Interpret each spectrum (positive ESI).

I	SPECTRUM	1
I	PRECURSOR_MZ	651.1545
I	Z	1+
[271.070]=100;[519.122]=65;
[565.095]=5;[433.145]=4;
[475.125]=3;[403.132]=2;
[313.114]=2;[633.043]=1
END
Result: Ion formula C29H31O17+; adduct and structure open. This scan alone may not settle the call. Some main peaks are unassigned, so the spectrum may be mixed. tR 66.6 min. Collision energy 35.

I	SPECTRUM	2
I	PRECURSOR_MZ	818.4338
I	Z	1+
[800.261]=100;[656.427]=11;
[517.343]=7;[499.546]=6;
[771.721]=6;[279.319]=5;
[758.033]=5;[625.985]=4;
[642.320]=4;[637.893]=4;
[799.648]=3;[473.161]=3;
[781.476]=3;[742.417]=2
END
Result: Best ion formula, uncertain: C45H56N9O6+. Some main peaks are unassigned, so the spectrum may be mixed. tR 66.6 min. Collision energy 35.

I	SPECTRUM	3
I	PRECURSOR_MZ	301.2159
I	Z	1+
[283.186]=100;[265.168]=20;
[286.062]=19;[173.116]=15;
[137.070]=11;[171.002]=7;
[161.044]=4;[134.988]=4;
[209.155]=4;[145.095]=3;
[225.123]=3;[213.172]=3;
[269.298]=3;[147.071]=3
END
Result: Best ion formula, uncertain: C20H29O2+. This scan alone may not settle the call. Some main peaks are unassigned, so the spectrum may be mixed. tR 66.6 min. Collision energy 35.

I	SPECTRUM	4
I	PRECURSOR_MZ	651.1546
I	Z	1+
[271.046]=100 (C11H11O8+);[519.126]=60;
[433.068]=6;[564.993]=6;
[475.135]=4;[403.030]=2;
[633.177]=2;[501.188]=1;
[313.163]=1
END
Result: Ion formula C29H31O17+; adduct and structure open. This scan alone may not settle the call. (p = 0.98). tR 65.2 min. Collision energy 35.

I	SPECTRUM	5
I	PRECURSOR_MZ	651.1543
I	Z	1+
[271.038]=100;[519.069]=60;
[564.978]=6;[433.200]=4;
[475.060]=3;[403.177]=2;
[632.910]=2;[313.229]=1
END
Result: Likely formula C29H30O17 ([M+H]+, ion C29H31O17+). This scan alone may not settle the call. (p = 0.77). tR 66.1 min. Collision energy 35.

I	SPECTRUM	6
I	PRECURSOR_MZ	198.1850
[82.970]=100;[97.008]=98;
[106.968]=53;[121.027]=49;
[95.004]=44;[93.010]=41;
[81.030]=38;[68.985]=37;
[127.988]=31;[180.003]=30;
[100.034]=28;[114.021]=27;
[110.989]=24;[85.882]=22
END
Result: Best ion formula, uncertain: C12H24NO+. Some main peaks are unassigned, so the spectrum may be mixed. tR 66.8 min. Collision energy 35.

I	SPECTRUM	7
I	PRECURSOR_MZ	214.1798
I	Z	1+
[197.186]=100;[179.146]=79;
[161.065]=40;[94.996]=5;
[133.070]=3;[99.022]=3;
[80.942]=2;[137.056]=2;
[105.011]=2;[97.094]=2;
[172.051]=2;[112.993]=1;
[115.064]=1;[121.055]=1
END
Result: Ion formula C12H24NO2+; adduct and structure open. This scan alone may not settle the call. Some main peaks are unassigned, so the spectrum may be mixed. tR 64.9 min. Collision energy 35.

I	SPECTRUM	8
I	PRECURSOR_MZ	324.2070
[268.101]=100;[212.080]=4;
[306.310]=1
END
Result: Best ion formula, uncertain: C20H26N3O+. This scan alone may not settle the call. Some main peaks are unassigned, so the spectrum may be mixed. tR 65.0 min. Collision energy 35.

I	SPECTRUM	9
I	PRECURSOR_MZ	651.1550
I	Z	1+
[271.067]=100 (C8H15O10+);[519.070]=56;
[565.068]=5;[433.011]=4;
[403.137]=2;[475.073]=2;
[632.496]=2;[501.119]=2;
[633.169]=1
END
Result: Best ion formula, uncertain: C29H31O17+. (p = 0.52). tR 65.6 min. Collision energy 35.
Structure candidates, most likely first: Malonylapiin, O=C(O)CC(=O)OCC1OC(Oc2cc(O)c3c(=O)cc(-c4ccc(O)cc4)oc3c2)C(OC2OCC(O)(CO)C2O)C(O)C1O as [M+H]+, p=0.11 | O=C(O)CC(=O)OCC1OC(Oc2cc3c(O)cc(O)cc3[o+]c2-c2ccc(O)cc2)C(OC2OCC(O)C(O)C2O)C(O)C1O as [M]+, p=0.04 | Apigenin 7-O-(6''-malonyl-apiosyl-glucoside), O=C(O)CC(=O)OCC1OC(OCC2OC(Oc3cc(O)c4c(=O)cc(-c5ccc(O)cc5)oc4c3)C(O)C(O)C2O)C(O)C1O as [M+H]+, p=0.04 | none of these, p=0.81

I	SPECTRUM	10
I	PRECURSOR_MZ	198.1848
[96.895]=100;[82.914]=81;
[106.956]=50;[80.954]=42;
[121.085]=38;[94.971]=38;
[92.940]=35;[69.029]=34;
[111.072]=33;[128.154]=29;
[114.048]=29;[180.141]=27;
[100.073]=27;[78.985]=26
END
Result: Best ion formula, uncertain: C12H24NO+. Some main peaks are unassigned, so the spectrum may be mixed. tR 66.4 min. Collision energy 35.

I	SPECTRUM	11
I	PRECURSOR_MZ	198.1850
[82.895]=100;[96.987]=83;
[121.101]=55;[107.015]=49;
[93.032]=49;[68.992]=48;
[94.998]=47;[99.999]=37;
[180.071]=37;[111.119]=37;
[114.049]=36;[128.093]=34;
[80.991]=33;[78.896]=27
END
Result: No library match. No formula scored well. tR 65.3 min. Collision energy 35.

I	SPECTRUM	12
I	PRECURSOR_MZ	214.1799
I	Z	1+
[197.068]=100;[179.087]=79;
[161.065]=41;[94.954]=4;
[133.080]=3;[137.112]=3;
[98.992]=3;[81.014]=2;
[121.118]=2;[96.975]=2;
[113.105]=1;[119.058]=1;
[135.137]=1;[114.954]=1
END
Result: Ion formula C12H24NO2+; adduct and structure open. This scan alone may not settle the call. Some main peaks are unassigned, so the spectrum may be mixed. The spectrum may be mixed. tR 65.2 min. Collision energy 35.

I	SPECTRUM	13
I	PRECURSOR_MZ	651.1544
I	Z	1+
[271.045]=100 (C11H11O8+);[519.119]=54;
[565.096]=5 (C28H21O13+ (loss of CH10O4));[433.149]=5 (C22H25O9+);
[475.126]=4;[403.161]=2;
[501.188]=1;[633.156]=1;
[313.166]=1
END
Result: Likely formula C29H30O17 ([M+H]+, ion C29H31O17+). This scan alone may not settle the call. (p = 0.77). tR 67.0 min. Collision energy 35.

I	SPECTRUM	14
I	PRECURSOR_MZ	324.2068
[268.180]=100 (C17H22N3+ (loss of C3H4O));[212.125]=3;
[306.111]=1
END
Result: Best ion formula, uncertain: C20H26N3O+. (p = 0.89). tR 65.0 min. Collision energy 35.

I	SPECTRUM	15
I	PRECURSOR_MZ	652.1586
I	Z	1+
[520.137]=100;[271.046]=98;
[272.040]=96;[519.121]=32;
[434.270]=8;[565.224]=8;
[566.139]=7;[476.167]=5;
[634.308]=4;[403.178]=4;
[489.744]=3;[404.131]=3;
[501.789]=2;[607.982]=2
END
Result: Ion formula C29H31O17+; adduct and structure open. What was isolated is the M+1 isotope of that ion. (p = 0.96). tR 65.6 min. Collision energy 35.

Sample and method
Listed for the study as a whole: Petroselinum crispum, blank sample
Acquired on: LTQ-FT (Thermo Fisher Scientific)
Run details: organism: Petroselinum crispum; tissue: shoot; cultivar: Paramount; treatment: greenhouse grown
Data set: LC-MS analysis of parsley
